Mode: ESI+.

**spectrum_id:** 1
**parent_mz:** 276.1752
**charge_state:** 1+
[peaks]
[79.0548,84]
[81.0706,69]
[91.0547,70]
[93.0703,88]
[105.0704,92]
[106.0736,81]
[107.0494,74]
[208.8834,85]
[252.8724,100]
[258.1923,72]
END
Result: Best ion formula, uncertain: C20H22N+. A better scan would help confirm this. Observed at 5.6 min.

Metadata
Source given for the study: chemicals
Instrument: Q Exactive Plus
Time: 45 min
Material: hydroxybupropion
Dose: 0.05 uM
Setting: Metal surface
Data set: Swabbing Project Massive Documents data
Keywords: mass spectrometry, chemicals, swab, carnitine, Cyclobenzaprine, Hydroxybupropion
